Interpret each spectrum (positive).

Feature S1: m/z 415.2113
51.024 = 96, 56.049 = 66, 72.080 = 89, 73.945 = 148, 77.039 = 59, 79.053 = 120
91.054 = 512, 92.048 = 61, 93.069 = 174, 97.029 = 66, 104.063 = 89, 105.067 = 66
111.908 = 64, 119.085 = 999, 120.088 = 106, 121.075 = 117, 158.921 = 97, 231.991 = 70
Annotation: Ion formula probably C24H31O6+. Estimated probability 0.87. Retention time: 909 s.
Ranked candidates: Schizandrin, COc1cc2c(c(OC)c1OC)-c1c(cc(OC)c(OC)c1OC)CC(C)(O)C(C)C2 as [M+H-H2O]+, p=0.21; CCc1ccc(C2OC3COC(c4ccc(CC)cc4)OC3C(C(O)CO)O2)cc1 as [M+H]+, p=0.08; none of these, p=0.71
Annotated peaks: 51.024 C4H3+; 77.039 C6H5+; 79.053 C6H7+; 91.054 C7H7+; 93.069 C7H9+; 119.085 C9H11+

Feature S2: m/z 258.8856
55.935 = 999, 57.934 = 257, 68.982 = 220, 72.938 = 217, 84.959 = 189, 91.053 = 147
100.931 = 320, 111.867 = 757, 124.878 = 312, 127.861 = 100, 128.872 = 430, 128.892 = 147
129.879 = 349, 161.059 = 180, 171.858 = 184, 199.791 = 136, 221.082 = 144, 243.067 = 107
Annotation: Likely inorganic or metal-containing ion. Estimated probability 0.65. Retention time: 910 s.

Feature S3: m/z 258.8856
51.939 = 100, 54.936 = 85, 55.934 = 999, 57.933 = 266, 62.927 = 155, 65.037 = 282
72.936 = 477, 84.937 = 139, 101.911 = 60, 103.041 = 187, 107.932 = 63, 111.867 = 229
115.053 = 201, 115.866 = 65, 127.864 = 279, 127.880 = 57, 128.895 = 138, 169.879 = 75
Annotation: Likely inorganic or metal-containing ion. Estimated probability 0.65. Retention time: 910 s.

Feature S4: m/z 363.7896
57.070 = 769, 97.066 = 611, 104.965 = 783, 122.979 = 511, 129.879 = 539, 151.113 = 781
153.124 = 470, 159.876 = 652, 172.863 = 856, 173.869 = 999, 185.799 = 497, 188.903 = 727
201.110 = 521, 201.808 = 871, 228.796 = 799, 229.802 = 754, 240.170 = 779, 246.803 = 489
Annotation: Likely inorganic or metal-containing ion. Estimated probability 0.65. Retention time: 910 s.

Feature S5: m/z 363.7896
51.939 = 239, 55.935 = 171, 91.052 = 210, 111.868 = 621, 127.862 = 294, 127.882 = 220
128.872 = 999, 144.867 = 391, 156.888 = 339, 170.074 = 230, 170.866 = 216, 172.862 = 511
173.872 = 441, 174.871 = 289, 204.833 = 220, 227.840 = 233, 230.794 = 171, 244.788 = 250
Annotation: Likely inorganic or metal-containing ion. Estimated probability 0.65. Retention time: 910 s.

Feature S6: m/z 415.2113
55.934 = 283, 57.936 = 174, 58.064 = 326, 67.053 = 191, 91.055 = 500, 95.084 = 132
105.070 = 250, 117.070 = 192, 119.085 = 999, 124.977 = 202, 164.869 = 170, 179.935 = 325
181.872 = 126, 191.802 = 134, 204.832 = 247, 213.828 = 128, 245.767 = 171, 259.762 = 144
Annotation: The ion is C24H31O6+. Some main peaks are unassigned, so the spectrum may be mixed. Retention time: 910 s.

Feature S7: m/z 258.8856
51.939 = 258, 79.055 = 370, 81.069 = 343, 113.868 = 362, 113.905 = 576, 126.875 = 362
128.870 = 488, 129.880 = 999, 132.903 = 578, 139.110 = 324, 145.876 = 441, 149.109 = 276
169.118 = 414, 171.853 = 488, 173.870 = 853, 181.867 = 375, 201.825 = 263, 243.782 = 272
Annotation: Likely inorganic or metal-containing ion. Estimated probability 0.65. Retention time: 911 s.

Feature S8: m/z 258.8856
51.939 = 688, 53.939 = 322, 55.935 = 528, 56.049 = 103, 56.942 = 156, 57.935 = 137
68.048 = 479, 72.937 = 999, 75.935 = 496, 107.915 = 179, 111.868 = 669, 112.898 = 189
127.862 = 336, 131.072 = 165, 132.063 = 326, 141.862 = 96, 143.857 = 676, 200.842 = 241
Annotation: Likely inorganic or metal-containing ion. Estimated probability 0.65. Retention time: 911 s.

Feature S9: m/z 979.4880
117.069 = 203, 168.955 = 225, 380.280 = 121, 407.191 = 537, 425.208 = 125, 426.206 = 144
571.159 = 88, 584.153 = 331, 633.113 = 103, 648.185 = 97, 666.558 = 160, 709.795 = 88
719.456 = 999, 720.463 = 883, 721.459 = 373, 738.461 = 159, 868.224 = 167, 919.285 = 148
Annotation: Ion formula probably C48H76NaO19+. This scan alone may not settle the call. Estimated probability 0.84. Retention time: 911 s.
Annotated peaks: 117.069 C9H9+; 407.191 C18H31O10+; 571.159 C23H32NaO15+; 584.153 C20H33NaO18+•

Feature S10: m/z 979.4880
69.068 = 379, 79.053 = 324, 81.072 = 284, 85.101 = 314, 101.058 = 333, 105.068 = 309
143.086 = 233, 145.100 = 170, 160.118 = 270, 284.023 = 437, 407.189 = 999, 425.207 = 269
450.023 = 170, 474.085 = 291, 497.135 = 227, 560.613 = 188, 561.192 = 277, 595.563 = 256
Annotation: Ion formula probably C48H76NaO19+. Estimated probability 0.60. Retention time: 911 s.
Annotated peaks: 79.053 C6H7+; 85.101 C6H13+; 101.058 C5H9O2+; 145.100 C11H13+; 561.192 C26H34NaO12+

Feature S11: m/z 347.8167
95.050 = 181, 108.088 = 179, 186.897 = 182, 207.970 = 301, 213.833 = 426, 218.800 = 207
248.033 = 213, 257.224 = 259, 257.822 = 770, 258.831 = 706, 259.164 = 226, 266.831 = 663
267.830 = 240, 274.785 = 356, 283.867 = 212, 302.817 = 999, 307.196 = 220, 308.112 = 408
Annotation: Likely inorganic or metal-containing ion. Estimated probability 0.65. Retention time: 912 s.

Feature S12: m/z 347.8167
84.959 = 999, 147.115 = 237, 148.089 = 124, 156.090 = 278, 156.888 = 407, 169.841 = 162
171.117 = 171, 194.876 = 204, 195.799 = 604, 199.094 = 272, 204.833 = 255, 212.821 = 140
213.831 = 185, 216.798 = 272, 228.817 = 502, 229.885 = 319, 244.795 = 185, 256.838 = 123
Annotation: Likely inorganic or metal-containing ion. Estimated probability 0.65. Retention time: 912 s.

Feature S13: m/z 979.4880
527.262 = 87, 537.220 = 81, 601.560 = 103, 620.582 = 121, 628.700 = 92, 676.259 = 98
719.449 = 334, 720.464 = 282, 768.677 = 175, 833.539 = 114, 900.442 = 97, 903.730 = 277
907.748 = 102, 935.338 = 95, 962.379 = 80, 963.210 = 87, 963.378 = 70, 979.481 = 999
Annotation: Ion formula probably C48H76NaO19+. Retention time: 912 s.

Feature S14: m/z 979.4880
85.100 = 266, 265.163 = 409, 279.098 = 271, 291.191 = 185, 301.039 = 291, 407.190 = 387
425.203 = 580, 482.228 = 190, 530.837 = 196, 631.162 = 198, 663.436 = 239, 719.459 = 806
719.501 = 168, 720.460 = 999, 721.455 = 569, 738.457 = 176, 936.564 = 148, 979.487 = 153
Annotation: Ion formula probably C48H76NaO19+. Estimated probability 0.69. Retention time: 912 s.
Annotated peaks: 265.163 C12H25O6+; 279.098 C16H16NaO3+; 291.191 C16H28NaO3+; 301.039 C8H13O12+; 407.190 C18H31O10+; 425.203 C18H33O11+; 663.436 C45H59O4+; 721.455 C33H69O16+; 979.487 C48H76NaO19+ precursor

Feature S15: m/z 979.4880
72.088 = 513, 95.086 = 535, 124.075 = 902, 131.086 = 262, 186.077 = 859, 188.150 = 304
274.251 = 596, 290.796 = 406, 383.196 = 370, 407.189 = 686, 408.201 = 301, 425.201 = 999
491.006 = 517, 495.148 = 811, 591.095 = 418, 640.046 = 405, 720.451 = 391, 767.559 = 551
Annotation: Ion formula probably C48H76NaO19+. This scan alone may not settle the call. Retention time: 912 s.

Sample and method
Organism: Tunicata
Mass spectrometer: 6545 Q-TOF LC/MS
Preparation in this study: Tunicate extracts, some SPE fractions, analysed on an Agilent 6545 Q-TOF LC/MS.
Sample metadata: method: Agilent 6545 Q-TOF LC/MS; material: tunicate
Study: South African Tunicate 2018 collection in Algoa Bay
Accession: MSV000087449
